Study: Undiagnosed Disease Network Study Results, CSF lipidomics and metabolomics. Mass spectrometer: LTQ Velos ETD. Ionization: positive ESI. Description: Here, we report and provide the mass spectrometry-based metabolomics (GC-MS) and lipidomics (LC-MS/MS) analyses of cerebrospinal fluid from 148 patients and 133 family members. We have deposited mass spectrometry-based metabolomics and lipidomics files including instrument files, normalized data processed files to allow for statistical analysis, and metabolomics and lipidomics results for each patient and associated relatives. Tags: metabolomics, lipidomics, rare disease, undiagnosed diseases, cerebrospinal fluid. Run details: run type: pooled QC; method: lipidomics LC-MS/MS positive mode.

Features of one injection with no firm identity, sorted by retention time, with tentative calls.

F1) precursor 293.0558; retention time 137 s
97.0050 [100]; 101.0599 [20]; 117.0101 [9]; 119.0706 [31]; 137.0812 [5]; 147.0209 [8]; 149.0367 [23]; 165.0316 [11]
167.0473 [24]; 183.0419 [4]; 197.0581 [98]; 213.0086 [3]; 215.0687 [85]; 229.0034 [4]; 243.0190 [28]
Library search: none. Ranked ion formulas (unconfirmed): C7H19O8P2+, score 0.46; C12H15NaO5P+, score 0.18. Low-mass fragments fit 119.0706 C5H11O3+, 101.0599 C5H9O2+.

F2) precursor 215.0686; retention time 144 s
97.0050 [100] (CH6O3P+ loss of C5H10O3); 101.0598 [22] (C5H9O2+ loss of CH7O4P); 119.0705 [37] (C5H11O3+ loss of CH5O3P); 137.0812 [8]; 165.0316 [6] (C5H10O4P+ loss of CH6O2); 215.0687 [12] (C6H16O6P+ precursor)
Tentative composition C6H16O6P+. Class: Organic phosphonic acids and derivatives. Confidence 0.68.

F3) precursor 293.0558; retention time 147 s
97.0049 [100] (CH6O3P+ loss of C6H13O5P); 101.0597 [20] (C5H9O2+ loss of C2H10O6P2); 117.0104 [11]; 119.0704 [32] (C5H11O3+ loss of C2H8O5P2); 137.0813 [3]; 147.0208 [8] (C5H8O3P+ loss of C2H11O5P); 149.0365 [24] (C5H10O3P+ loss of C2H9O5P); 165.0316 [10] (C5H10O4P+ loss of C2H9O4P)
167.0472 [24] (C5H12O4P+ loss of C2H7O4P); 183.0422 [4] (C5H12O5P+ loss of C2H7O3P); 197.0578 [94] (C6H14O5P+ loss of CH5O3P); 215.0685 [89]; 243.0189 [25] (C6H13O6P2+ loss of CH6O2)
Tentative composition C7H19O8P2+. Another ion of the same compound would help confirm this. Confidence 0.72.

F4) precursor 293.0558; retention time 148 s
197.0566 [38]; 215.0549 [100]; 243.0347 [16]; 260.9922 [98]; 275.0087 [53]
Tentative composition C7H19O8P2+. Another ion of the same compound would help confirm this. Some main peaks are unassigned, so the spectrum may be mixed.

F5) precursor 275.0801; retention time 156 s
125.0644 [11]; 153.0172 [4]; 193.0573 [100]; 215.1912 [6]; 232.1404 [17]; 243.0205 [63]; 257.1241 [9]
Composition C15H12N2NaO2+; not identified further. Another ion of the same compound would help confirm this.

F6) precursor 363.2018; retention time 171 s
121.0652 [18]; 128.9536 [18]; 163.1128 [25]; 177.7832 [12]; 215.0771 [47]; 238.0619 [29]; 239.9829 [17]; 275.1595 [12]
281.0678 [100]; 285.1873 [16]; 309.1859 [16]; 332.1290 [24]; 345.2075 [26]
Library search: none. Formula: undetermined. Low-mass fragments fit 163.1128 C11H15O+, 121.0652 C8H9O+.

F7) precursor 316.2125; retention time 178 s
102.0916 [24] (C5H12NO+); 115.0392 [1]; 123.1173 [7] (C9H15+ loss of C7H15NO5); 128.1075 [1] (C7H14NO+ loss of C9H16O4); 159.0658 [2] (C7H11O4+ loss of C9H19NO); 176.0926 [8] (C7H14NO4+ loss of C9H16O); 184.1703 [2] (C11H22NO+ loss of C5H8O4); 216.1241 [26] (C10H18NO4+ loss of C6H12O)
260.1503 [1] (C12H22NO5+ loss of C4H8); 316.2132 [100] (C16H30NO5+ precursor)
Tentatively COC(=O)CCC(=O)OCCN1C(C)(C)CC(O)CC1(C)C (C16H29NO5, [M+H]+). Class: Fatty Acyls. Confidence 0.62.
Chance of each structure for C16H29NO5 [M+H]+: COC(=O)CCC(=O)OCCN1C(C)(C)CC(O)CC1(C)C (62%); C=C(CC(=O)OC)OOCCN1C(C)(C)CC(O)CC1(C)C (7%); COC(=O)CCC(=O)OCCN1C(C)(C)CCC(O)C1(C)C (5%); none of these (26%)

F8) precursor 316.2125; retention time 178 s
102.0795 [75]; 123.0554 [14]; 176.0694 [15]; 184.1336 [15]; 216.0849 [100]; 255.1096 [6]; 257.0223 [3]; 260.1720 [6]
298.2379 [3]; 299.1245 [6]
Composition C16H30NO5+; not identified further. This scan alone may not settle the call.

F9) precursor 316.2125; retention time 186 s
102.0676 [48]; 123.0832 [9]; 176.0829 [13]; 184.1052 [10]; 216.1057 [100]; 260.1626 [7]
Composition C16H30NO5+; not identified further. This scan alone may not settle the call.

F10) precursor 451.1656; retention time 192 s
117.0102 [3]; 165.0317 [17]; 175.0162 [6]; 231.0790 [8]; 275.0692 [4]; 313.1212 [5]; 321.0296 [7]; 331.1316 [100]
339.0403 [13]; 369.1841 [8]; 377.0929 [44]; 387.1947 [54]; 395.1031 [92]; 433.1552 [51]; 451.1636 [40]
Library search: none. Ranked ion formulas (unconfirmed): C19H33O8P2+, score 0.79; C24H29NaO5P+, score 0.11. Top candidate: [M+H]+ of C19H32O8P2. Assuming C19H33O8P2+: assigned ions: 433.1552 C19H31O7P2+, 395.1031 C15H25O8P2+, 377.0929 C15H23O7P2+, 369.1841 C19H30O5P+, 339.0403 C11H17O8P2+, 321.0296 C11H15O7P2+, 313.1212 C15H22O5P+, 231.0790 C10H16O4P+, 175.0162 C6H8O4P+, 165.0317 C5H10O4P+. Neutral losses: H2O to 433.1552, C4H8 to 395.1031.

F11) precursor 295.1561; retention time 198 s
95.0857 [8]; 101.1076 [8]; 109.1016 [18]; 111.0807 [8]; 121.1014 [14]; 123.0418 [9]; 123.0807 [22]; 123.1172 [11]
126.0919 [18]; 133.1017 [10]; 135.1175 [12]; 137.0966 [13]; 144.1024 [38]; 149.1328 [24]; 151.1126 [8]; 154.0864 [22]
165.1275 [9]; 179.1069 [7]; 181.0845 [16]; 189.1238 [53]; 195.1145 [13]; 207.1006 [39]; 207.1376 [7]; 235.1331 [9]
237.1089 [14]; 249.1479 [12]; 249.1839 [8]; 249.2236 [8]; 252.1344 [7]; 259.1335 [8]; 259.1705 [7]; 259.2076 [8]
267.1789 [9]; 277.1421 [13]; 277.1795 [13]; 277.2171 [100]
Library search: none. Formula: undetermined. Low-mass fragments fit 165.1275 C11H17O+, 151.1126 C10H15O+, 149.1328 C11H17+, 137.0966 C9H13O+, 135.1175 C10H15+, 133.1017 C10H13+, 126.0919 C7H12NO+, 123.1172 C9H15+, 123.0807 C8H11O+, 121.1014 C9H13+, 111.0807 C7H11O+, 109.1016 C8H13+, 101.1076 C5H13N2+, 95.0857 C7H11+.

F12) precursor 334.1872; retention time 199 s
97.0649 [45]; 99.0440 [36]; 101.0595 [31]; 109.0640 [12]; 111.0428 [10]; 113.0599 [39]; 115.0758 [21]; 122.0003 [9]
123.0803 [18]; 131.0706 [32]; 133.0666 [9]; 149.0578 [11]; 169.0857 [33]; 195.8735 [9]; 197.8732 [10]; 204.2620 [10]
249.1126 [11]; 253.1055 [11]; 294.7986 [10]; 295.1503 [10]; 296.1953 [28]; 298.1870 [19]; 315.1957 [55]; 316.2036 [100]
Tentative composition C15H28NO7+. The call may need more than this one scan.

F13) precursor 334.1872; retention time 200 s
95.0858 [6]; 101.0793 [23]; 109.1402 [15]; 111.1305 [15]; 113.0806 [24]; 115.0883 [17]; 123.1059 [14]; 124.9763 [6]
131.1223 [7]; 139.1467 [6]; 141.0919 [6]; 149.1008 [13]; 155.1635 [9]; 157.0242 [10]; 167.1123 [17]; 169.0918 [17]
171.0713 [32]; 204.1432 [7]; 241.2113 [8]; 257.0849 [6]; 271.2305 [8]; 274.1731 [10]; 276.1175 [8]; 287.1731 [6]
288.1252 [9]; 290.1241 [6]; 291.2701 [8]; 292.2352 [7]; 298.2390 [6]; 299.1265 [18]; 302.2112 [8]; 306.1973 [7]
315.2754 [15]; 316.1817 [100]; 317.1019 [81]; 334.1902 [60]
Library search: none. Formula: undetermined. Low-mass fragments fit 141.0919 C8H13O2+, 95.0858 C7H11+.

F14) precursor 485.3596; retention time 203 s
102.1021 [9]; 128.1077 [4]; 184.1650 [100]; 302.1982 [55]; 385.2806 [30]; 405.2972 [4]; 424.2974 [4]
Tentative composition C26H49N2O6+. This scan alone may not settle the call.

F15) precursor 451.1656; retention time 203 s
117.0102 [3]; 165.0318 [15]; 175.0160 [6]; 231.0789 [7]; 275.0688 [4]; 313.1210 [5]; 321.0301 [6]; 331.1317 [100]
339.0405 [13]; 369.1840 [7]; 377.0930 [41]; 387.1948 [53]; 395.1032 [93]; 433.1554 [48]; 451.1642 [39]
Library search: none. Ranked ion formulas (unconfirmed): C19H33O8P2+, score 0.81; C24H29NaO5P+, score 0.14. Top candidate: [M+H]+ of C19H32O8P2. Assuming C19H33O8P2+: peaks explained: 433.1554 C19H31O7P2+, 395.1032 C15H25O8P2+, 377.0930 C15H23O7P2+, 369.1840 C19H30O5P+, 339.0405 C11H17O8P2+, 321.0301 C11H15O7P2+, 313.1210 C15H22O5P+, 231.0789 C10H16O4P+, 175.0160 C6H8O4P+, 165.0318 C5H10O4P+. Neutral losses: H2O to 433.1554, C4H8 to 395.1032.
